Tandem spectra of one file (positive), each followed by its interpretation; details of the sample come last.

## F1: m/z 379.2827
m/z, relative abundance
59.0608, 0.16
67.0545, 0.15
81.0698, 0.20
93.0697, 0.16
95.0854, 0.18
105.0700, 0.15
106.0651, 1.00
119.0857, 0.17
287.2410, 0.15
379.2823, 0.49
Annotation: Tentative composition C23H39O4+. Elutes at 322 s.
Annotated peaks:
m/z 67.0545 C5H7+
m/z 81.0698 C6H9+
m/z 93.0697 C7H9+
m/z 95.0854 C7H11+
m/z 105.0700 C8H9+
m/z 119.0857 C9H11+
m/z 379.2823 C23H39O4+ precursor

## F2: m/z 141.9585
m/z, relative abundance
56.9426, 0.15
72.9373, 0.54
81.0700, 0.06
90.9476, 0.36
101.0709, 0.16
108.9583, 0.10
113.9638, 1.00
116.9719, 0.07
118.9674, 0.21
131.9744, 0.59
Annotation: Reads as inorganic or metal-containing ion. Elutes at 322 s.

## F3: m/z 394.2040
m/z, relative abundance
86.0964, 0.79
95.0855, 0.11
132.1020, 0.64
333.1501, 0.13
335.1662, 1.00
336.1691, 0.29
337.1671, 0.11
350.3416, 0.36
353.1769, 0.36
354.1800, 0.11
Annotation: Formula candidates: C21H32NO4S+ (76% of fragment height). By mass alone: 95.0855 C7H11+, 86.0964 C5H12N+. Elutes at 323 s.

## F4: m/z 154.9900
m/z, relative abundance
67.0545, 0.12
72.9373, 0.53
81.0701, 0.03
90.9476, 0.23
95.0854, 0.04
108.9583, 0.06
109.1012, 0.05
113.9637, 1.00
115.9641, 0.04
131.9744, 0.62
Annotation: Reads as inorganic or metal-containing ion. Elutes at 318 s.

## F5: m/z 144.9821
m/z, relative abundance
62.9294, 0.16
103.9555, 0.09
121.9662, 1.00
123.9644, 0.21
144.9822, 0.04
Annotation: Reads as inorganic or metal-containing ion. Elutes at 318 s.

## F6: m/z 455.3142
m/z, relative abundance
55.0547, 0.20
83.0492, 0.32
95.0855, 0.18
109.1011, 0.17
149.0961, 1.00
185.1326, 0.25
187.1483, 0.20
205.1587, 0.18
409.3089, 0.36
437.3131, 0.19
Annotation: Formula candidates: C24H43N2O6+ (91% of fragment height). Losses from the precursor: CH2O2 to 409.3089. By mass alone: 109.1011 C8H13+, 95.0855 C7H11+, 55.0547 C4H7+. Elutes at 320 s.

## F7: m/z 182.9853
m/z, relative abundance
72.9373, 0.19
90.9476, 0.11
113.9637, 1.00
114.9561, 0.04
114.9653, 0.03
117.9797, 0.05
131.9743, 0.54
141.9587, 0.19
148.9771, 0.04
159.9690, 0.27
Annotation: Reads as inorganic or metal-containing ion. Elutes at 319 s.

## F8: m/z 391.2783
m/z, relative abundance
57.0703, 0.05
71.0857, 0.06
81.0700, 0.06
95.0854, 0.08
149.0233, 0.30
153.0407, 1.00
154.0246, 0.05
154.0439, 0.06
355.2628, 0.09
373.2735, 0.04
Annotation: By mass alone: 95.0854 C7H11+, 81.0700 C6H9+, 71.0857 C5H11+, 57.0703 C4H9+. Elutes at 321 s.

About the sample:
Organism: Mus musculus
Mass spectrometer: Q-Exactive
Preparation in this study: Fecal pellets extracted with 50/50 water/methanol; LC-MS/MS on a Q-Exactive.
Latitude and longitude as deposited: 32.84 N, 117.26 W
Medium: high-fat diet
Material: feces
Setting: In chamber
Genotype: LDLR knockout
Treatment: intermittent hypoxia (IHH)
Extract: 50/50 water/methanol
Dose: 8 weeks
Time: collection 12
Cage: 1
Title: Mouse Fecal Metabolites
